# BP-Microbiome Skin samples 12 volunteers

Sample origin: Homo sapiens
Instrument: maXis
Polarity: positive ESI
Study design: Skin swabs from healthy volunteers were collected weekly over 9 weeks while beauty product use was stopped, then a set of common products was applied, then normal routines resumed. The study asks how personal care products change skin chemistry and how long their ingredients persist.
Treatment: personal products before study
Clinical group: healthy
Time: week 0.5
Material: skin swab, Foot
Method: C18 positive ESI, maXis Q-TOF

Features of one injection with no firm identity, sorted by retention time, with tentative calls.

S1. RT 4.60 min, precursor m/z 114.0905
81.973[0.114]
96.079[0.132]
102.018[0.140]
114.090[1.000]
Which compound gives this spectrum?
Neutral losses: H2O to 96.079. Composition C6H12NO+; not identified further. This scan alone may not settle the call.

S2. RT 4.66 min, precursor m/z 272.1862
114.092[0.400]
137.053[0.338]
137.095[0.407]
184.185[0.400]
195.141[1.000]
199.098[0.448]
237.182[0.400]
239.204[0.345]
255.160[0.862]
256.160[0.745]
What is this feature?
Neutral losses: NH3 to 255.160. Ion formula probably C14H26NO4+. This scan alone may not settle the call. Much of the strong signal is not assigned to this ion.

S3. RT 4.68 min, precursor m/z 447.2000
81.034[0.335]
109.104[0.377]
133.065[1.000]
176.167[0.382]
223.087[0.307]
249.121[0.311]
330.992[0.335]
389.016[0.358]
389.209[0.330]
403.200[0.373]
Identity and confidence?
Ion formula probably C24H31O8+. This scan alone may not settle the call. Much of the strong signal is not assigned to this ion.

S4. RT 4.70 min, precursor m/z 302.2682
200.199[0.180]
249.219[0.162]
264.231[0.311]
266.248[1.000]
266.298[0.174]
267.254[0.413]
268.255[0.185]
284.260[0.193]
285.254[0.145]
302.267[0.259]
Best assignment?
Neutral losses: 2 H2O to 266.248. Ion formula probably C17H36NO3+.

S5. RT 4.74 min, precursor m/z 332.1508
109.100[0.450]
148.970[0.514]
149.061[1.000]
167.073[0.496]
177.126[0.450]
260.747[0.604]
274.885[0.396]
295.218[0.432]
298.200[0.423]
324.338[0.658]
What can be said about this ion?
Ion formula probably C18H22NO5+. This scan alone may not settle the call. Much of the strong signal is not assigned to this ion.

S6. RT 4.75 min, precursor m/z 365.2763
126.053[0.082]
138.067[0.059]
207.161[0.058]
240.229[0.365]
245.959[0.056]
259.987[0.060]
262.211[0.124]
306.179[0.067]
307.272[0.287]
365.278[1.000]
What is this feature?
Ion formula probably C19H38N2NaO3+.

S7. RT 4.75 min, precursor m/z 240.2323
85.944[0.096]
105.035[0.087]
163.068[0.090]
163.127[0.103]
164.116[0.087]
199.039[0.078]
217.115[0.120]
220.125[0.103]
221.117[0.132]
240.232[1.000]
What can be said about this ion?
Ion formula probably C15H30NO+. May be an in-source fragment.

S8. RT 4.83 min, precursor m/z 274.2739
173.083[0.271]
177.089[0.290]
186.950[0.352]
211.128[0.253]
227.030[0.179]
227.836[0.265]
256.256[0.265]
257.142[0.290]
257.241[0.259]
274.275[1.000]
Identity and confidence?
Ion formula probably C16H36NO2+. This scan alone may not settle the call. Much of the strong signal is not assigned to this ion.

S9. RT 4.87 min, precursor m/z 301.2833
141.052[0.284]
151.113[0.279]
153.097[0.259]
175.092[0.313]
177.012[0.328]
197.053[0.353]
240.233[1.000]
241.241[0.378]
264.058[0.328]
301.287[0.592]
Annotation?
Ion formula probably C17H37N2O2+. This scan alone may not settle the call. Much of the strong signal is not assigned to this ion.

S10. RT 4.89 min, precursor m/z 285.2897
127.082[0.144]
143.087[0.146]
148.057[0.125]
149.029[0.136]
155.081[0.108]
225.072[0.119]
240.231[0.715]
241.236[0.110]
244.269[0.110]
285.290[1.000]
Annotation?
Neutral losses: C2H7N to 240.231. Ion formula probably C17H37N2O+.

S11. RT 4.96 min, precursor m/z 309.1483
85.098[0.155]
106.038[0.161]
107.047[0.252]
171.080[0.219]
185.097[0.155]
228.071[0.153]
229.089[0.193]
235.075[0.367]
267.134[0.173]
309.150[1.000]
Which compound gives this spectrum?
Ion formula probably C20H21O3+. This scan alone may not settle the call. Much of the strong signal is not assigned to this ion.

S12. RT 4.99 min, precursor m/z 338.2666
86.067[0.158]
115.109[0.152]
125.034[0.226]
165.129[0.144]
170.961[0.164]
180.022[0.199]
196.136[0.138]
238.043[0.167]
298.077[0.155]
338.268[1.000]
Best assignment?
Ion formula probably C18H37NNaO3+. This ion alone may not settle the call.

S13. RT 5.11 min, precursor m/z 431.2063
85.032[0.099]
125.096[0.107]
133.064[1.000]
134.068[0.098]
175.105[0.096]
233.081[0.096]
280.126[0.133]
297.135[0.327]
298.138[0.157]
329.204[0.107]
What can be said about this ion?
Ion formula probably C24H31O7+.

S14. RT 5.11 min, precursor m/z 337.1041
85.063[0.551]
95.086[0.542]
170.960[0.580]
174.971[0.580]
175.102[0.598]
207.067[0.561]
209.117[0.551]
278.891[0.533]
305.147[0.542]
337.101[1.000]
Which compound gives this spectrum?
Ion formula probably C18H18NaO5+. This ion alone may not settle the call.

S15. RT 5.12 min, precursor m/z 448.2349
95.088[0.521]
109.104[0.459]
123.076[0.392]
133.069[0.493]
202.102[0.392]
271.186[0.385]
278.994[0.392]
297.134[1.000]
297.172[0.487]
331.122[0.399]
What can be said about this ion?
Unassigned.

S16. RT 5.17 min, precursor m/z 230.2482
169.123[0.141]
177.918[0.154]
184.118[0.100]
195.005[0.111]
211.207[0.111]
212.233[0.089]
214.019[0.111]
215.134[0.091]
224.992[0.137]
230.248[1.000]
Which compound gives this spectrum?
Ion formula probably C14H32NO+. This scan alone may not settle the call.

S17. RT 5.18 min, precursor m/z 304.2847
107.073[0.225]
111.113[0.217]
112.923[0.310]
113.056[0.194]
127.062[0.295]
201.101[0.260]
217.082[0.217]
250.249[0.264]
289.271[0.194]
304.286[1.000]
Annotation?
Ion formula probably C17H38NO3+.

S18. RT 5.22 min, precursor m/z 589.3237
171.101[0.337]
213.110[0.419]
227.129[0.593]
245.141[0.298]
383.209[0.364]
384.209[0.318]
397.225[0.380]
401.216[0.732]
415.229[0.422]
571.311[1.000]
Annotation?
Neutral losses: H2O to 571.311. Ion formula probably C29H49O12+. This ion alone may not settle the call.

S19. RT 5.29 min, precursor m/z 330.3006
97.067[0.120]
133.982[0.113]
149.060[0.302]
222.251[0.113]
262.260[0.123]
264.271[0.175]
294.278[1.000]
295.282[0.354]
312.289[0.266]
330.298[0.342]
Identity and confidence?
Neutral losses: H2O to 312.289, 2 H2O to 294.278. Ion formula probably C19H40NO3+.

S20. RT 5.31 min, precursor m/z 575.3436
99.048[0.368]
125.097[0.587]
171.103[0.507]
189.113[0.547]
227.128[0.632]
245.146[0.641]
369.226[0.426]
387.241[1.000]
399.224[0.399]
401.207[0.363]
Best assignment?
Composition C29H51O11+; not identified further. This scan alone may not settle the call.

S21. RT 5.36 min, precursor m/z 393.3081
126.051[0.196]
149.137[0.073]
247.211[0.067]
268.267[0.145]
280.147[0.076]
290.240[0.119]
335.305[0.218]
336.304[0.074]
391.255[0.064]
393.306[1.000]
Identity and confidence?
Ion formula probably C21H42N2NaO3+. This ion alone may not settle the call.

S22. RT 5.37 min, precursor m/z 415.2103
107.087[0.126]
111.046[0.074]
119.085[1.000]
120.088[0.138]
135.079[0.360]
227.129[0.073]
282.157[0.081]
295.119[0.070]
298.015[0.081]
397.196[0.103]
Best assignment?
Ion C24H31O6+, likely [M+H]+ of C24H30O6; structure open.

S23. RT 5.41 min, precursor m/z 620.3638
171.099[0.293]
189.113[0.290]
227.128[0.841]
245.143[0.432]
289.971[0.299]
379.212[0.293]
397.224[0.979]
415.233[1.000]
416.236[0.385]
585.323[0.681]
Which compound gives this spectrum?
Neutral losses: H2O + NH3 to 585.323. Ion formula probably C30H54NO12+. This ion alone may not settle the call.

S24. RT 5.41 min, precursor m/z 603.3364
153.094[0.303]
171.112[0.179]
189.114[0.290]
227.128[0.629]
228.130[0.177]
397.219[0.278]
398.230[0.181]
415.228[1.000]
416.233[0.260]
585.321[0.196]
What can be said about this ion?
Ion formula probably C30H51O12+. This scan alone may not settle the call. Much of the strong signal is not assigned to this ion.

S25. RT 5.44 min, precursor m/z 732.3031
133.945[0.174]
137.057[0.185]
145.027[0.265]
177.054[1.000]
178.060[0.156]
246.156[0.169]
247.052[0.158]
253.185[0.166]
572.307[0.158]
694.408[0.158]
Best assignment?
Ion formula probably C40H46NO12+. This ion alone may not settle the call.

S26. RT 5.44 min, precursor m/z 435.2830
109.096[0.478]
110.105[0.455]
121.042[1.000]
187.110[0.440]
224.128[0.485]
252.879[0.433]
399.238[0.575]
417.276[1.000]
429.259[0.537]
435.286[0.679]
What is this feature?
Ion formula probably C24H39N2O5+. This scan alone may not settle the call.

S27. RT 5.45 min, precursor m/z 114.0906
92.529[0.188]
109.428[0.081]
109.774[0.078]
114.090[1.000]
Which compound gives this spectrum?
Ion formula probably C6H12NO+. This scan alone may not settle the call.

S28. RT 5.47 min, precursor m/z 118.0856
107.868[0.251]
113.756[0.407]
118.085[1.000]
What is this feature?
Ion formula probably C5H12NO2+. This scan alone may not settle the call.

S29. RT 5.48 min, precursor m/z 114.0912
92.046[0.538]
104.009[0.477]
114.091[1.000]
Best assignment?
Ion formula probably C6H12NO+.

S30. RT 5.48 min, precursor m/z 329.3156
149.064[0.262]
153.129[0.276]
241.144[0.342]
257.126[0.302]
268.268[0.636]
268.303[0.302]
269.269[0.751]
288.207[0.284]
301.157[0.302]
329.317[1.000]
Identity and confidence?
Composition C19H41N2O2+; not identified further. This scan alone may not settle the call. Much of the strong signal is not assigned to this ion.
